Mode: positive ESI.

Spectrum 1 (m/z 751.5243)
95.0869 <64> 109.1034 <78> 121.1020 <67> 148.9973 <999>[C2H7NaO4P+] 167.0090 <77> 184.0728 <264> 265.2528 <82>[C18H33O+] 469.2669 <144>[C23H43NaO6P+] 470.2713 <61> 577.5218 <266> 578.5237 <150> 603.5311 <299> 604.5340 <163> 623.5040 <167> 625.5182 <495> 626.5197 <255>[C39H71NaO4+•] 749.5102 <151> 751.5250 <760>[precursor]
Assignment: Ion C41H77NaO8P+, likely [M+Na]+ of C41H77O8P; structure open. Class: Glycerophospholipids. tR 652 s.
Structure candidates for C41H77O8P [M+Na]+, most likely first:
  0.30 CCCCCCCCC=CCCCCCCCC(=O)OCC(COP(=O)(O)OCC)OC(=O)CCCCCCCC=CCCCCCCCC
  0.07 CCCCCCCCC=CCCCCCCCC(=O)OCC(COP(=O)(OC)OC)OC(=O)CCCCCCCC=CCCCCCCCC
  0.63 none of these

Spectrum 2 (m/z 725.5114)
135.1160 <98>[C10H15+] 148.9960 <571> 183.0391 <76> 247.2450 <71> 265.2532 <231>[C18H33O+] 313.2737 <99>[C19H37O3+] 339.2906 <146>[C21H39O3+] 551.5040 <554>[C35H67O4+] 552.5067 <243> 577.5261 <182> 578.5225 <91> 599.5035 <317>[C39H67O4+] 600.5029 <141> 601.5205 <231>[C39H69O4+] 603.5334 <999>[C39H71O4+] 604.5410 <205>[C39H72O4+•] 723.4864 <73> 725.5066 <493>[precursor]
Assignment: Best ion formula, uncertain: C41H74O8P+. This ion alone may not settle the call. tR 600 s.

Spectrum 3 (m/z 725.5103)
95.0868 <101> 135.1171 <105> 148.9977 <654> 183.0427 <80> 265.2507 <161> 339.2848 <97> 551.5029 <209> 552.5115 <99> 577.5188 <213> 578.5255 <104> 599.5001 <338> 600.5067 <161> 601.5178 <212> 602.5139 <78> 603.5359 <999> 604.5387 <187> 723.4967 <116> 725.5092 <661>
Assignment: No confident match or formula. tR 633 s.

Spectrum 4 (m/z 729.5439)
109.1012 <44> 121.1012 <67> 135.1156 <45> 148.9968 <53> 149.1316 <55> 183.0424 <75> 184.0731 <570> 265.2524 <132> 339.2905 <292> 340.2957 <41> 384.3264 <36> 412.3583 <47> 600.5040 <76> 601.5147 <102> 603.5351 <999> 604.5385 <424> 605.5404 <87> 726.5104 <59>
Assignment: No confident match or formula. tR 598 s.

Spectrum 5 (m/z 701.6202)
105.0710 <33> 131.0872 <30> 355.2993 <94>[C25H39O+] 356.2998 <37> 367.2990 <46>[C26H39O+] 384.3262 <999>[C26H42NO+] 385.3294 <298> 386.3316 <42> 401.3534 <561>[C26H45N2O+] 402.3569 <172> 575.5046 <32> 577.5179 <70>[C37H69O4+] 578.5228 <23> 603.5345 <46>[C39H71O4+ (loss of C5H10N2)] 604.5378 <23> 665.5980 <391>[C44H77N2O2+ (loss of 2 H2O)] 666.6015 <195> 667.6073 <47>
Assignment: Best ion formula, uncertain: C44H81N2O4+. tR 573 s.
Structure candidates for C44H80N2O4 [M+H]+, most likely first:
  0.28 CCCCCCC(O)CCCCCCCCCCC(=O)NCc1cccc(CNC(=O)CCCCCCCCCCC(O)CCCCCC)c1
  0.17 CCCCCCC(O)CCCCCCCCCCC(=O)NCc1ccc(CNC(=O)CCCCCCCCCCC(O)CCCCCC)cc1
  0.03 CCCCCCCC(O)CCCCCCCCCC(=O)NCc1cccc(CNC(=O)CCCCCCCCCC(O)CCCCCCC)c1
  0.52 none of these

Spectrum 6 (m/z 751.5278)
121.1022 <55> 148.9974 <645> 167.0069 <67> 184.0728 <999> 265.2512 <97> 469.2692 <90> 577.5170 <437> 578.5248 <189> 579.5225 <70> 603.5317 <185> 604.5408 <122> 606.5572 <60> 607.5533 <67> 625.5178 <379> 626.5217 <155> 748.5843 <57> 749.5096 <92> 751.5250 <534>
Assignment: Formula candidates: C41H77NaO8P+ 0.14. tR 597 s.

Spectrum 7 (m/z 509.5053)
226.2194 <78> 253.2634 <124>[C16H33N2+] 254.2472 <999>[C16H32NO+] 255.2517 <220> 271.2746 <143>[C16H35N2O+] 272.2813 <39> 281.2969 <97> 282.2788 <829>[C18H36NO+] 283.2839 <183> 299.3073 <172> 310.3112 <125>[C20H40NO+] 381.8051 <42> 509.5048 <55>[precursor]
Assignment: Tentatively N-[2-(tetradecanoylamino)ethyl]hexadecanamide, CCCCCCCCCCCCCCCC(=O)NCCNC(=O)CCCCCCCCCCCCC or a related isomer (C32H64N2O2, [M+H]+). Class: Fatty Acyls. tR 669 s.
Structure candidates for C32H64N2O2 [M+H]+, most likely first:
  0.50 N-[2-(tetradecanoylamino)ethyl]hexadecanamide, CCCCCCCCCCCCCCCC(=O)NCCNC(=O)CCCCCCCCCCCCC
  0.50 none of these

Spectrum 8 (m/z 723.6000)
148.9964 <22>[C4H2N2NaO3+] 239.2395 <5> 313.2758 <5>[C22H35N+•] 551.5036 <28>[C35H67O4+] 552.5011 <11> 577.5153 <9> 599.5020 <14> 601.5231 <13>[C36H70N2NaO3+] 603.5344 <5> 625.5233 <5>[C38H70N2NaO3+ (loss of C6H10O)] 723.6011 <999>[precursor]
Assignment: Best ion formula, uncertain: C44H80N2NaO4+. This ion alone may not settle the call. tR 573 s.

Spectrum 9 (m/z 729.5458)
81.0738 <29> 121.0983 <34> 135.1181 <64> 148.9962 <97> 183.0419 <92>[C5H12O5P+] 184.0733 <276> 265.2526 <155>[C18H33O+] 339.2893 <213>[C21H39O3+] 340.2956 <62> 578.5250 <33> 589.5606 <34> 600.5059 <69> 601.5159 <140>[C39H69O4+] 602.5215 <96> 603.5330 <999>[C39H71O4+] 604.5391 <521>[C39H72O4+•] 605.5477 <80>[C39H73O4+] 726.5132 <59>
Assignment: Tentatively CCCCCCCCC=CCCCCCCCC(=O)OCC(COP(=O)(O)OCC)OC(=O)CCCCCCCC=CCCCCCCCC or a related isomer (C41H77O8P, [M+H]+). tR 629 s.
Structure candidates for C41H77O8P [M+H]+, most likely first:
  0.65 CCCCCCCCC=CCCCCCCCC(=O)OCC(COP(=O)(O)OCC)OC(=O)CCCCCCCC=CCCCCCCCC
  0.07 CCCCCCCCC=CCCCCCCCC(=O)OCC(COP(=O)(OC)OC)OC(=O)CCCCCCCC=CCCCCCCCC
  0.05 CCCCCCCC=CCCCCCCCC(=O)OCC(COP(=O)(O)OCC)OC(=O)CCCCCCCC=CCCCCCCCCC
  0.23 none of these

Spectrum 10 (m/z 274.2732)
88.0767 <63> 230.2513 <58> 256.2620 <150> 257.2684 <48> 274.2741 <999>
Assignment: The ion is C16H36NO2+. A better scan would help confirm this. tR 345 s.

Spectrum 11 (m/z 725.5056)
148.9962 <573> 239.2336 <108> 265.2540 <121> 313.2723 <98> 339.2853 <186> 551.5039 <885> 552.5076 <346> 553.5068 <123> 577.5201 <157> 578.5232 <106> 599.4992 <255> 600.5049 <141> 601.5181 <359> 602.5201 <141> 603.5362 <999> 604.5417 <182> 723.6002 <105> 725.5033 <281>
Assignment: No annotation. tR 592 s.

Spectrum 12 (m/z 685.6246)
105.0692 <135>[C8H9+] 122.0959 <28> 131.0853 <35> 145.0990 <44> 355.2994 <73>[C25H39O+] 356.3009 <28> 367.2972 <35> 384.3268 <624>[C26H42NO+] 385.3300 <193> 386.3428 <999>[C26H44NO+] 387.3448 <319> 388.3576 <51>[C26H46NO+] 401.3501 <195>[C26H45N2O+] 402.3541 <53> 403.3665 <261>[C26H47N2O+] 404.3712 <67> 667.6135 <176>[C44H79N2O2+ (loss of H2O)] 668.6153 <70>
Assignment: Best ion formula, uncertain: C44H81N2O3+. tR 665 s.
Structure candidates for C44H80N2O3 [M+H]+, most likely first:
  0.26 CCCCCCCCCCCCCCCCCC(=O)NCc1cccc(CNC(=O)CCCCCCCCCCC(O)CCCCCC)c1
  0.74 none of these

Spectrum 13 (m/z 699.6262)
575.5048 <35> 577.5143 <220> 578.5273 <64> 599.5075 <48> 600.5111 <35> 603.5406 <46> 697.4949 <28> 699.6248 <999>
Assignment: Reads as inorganic or metal-containing ion. tR 671 s.

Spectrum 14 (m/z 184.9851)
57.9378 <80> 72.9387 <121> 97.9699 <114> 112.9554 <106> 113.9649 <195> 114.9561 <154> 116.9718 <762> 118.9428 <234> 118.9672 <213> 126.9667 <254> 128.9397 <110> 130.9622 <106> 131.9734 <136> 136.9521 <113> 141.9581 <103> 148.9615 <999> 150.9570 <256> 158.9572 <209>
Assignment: Reads as inorganic or metal-containing ion. tR 795 s.

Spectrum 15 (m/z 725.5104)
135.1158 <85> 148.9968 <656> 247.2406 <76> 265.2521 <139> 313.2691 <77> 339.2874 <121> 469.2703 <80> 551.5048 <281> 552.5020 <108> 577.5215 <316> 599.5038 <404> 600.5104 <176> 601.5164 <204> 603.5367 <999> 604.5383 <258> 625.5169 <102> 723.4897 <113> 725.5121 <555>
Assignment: Not annotated. tR 634 s.

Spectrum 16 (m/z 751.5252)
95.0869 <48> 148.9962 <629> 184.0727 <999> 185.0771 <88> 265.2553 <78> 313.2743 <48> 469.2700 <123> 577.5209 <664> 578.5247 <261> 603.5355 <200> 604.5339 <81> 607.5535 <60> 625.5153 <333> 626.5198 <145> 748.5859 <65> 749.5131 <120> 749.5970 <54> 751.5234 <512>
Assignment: Formula candidates: C41H77NaO8P+ 0.12. tR 595 s.

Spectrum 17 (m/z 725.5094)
135.1171 <72>[C10H15+] 148.9976 <518>[C2H7NaO4P+] 183.0416 <128> 239.2365 <102>[C16H31O+] 265.2520 <100>[C18H33O+] 313.2700 <83> 339.2885 <177> 551.5036 <897>[C35H67O4+] 552.5081 <276> 577.5188 <170> 578.5164 <135> 599.5023 <398>[C37H68NaO4+] 600.5038 <161> 601.5180 <264>[C37H70NaO4+] 603.5372 <999> 604.5386 <169> 723.4886 <96> 725.5092 <384>[precursor]
Assignment: Best ion formula, uncertain: C39H75NaO8P+. This ion alone may not settle the call. tR 595 s.

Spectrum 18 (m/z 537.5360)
281.2962 <143>[C18H37N2+] 282.2787 <999>[C18H36NO+] 283.2814 <204> 299.3058 <196>[C18H39N2O+] 300.3078 <57> 537.5367 <32>[precursor]
Assignment: Tentatively N-[2-(hexadecanoylamino)ethyl]hexadecanamide, CCCCCCCCCCCCCCCC(=O)NCCNC(=O)CCCCCCCCCCCCCCC or a related isomer (C34H68N2O2, [M+H]+). Class: Fatty Acyls. tR 718 s.
Structure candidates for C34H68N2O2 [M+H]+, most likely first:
  0.68 N-[2-(hexadecanoylamino)ethyl]hexadecanamide, CCCCCCCCCCCCCCCC(=O)NCCNC(=O)CCCCCCCCCCCCCCC
  0.32 none of these

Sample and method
Acquired on: maXis
Method: C18 UHPLC, positive mode, maXis Impact
Run type: blank
Project: GFOP - Food - plate25 complex mixed
